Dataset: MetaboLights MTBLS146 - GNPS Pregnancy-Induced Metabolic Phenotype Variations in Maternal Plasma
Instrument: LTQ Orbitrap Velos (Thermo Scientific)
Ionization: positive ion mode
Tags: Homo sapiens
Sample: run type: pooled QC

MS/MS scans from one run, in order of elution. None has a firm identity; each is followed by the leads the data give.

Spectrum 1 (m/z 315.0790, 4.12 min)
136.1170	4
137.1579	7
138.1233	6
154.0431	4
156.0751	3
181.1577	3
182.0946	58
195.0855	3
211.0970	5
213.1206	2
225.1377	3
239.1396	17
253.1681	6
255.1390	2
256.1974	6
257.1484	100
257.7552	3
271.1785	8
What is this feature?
Ion formula probably C10H16N2NaO8+. This scan alone may not settle the call. Much of the strong signal is not assigned to this ion.

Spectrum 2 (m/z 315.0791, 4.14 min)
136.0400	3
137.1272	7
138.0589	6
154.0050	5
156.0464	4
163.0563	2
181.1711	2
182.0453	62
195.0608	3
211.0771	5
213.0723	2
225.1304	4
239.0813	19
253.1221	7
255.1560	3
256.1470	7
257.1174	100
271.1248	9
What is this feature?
Ion formula probably C10H16N2NaO8+. This scan alone may not settle the call. Much of the strong signal is not assigned to this ion.

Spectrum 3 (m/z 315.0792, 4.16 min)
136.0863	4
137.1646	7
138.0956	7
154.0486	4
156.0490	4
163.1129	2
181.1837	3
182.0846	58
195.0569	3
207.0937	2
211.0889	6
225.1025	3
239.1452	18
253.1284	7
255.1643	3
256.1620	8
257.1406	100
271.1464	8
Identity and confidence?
Composition C10H16N2NaO8+; not identified further. This scan alone may not settle the call. Much of the strong signal is not assigned to this ion.

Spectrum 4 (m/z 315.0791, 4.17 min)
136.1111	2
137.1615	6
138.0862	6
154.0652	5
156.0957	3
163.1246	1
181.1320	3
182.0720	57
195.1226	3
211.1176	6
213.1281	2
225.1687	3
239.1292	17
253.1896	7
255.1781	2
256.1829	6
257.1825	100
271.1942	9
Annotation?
Ion formula probably C10H16N2NaO8+. This scan alone may not settle the call. Much of the strong signal is not assigned to this ion.

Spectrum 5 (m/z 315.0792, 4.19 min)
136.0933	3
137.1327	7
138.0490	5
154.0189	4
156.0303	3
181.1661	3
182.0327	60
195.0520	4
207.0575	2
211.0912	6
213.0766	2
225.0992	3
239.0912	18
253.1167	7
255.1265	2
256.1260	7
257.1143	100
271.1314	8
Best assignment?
Composition C10H16N2NaO8+; not identified further. This scan alone may not settle the call. Much of the strong signal is not assigned to this ion.

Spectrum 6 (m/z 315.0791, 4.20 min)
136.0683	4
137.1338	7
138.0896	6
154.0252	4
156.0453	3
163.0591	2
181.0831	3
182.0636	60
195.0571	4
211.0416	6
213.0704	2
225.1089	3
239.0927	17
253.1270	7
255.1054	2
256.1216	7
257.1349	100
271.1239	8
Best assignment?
Ion formula probably C10H16N2NaO8+. This scan alone may not settle the call. Much of the strong signal is not assigned to this ion.

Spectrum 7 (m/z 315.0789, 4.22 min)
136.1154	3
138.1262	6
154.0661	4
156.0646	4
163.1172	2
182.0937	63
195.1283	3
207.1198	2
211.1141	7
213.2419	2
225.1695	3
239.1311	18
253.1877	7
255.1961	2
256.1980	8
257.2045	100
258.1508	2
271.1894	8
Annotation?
Ion formula probably C10H16N2NaO8+. This scan alone may not settle the call. Much of the strong signal is not assigned to this ion.

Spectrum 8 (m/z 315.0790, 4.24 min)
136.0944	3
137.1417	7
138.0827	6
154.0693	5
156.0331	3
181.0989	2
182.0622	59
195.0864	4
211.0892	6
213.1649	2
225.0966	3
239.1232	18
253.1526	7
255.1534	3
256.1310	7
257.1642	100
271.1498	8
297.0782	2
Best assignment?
Composition C10H16N2NaO8+; not identified further. This scan alone may not settle the call. Much of the strong signal is not assigned to this ion.
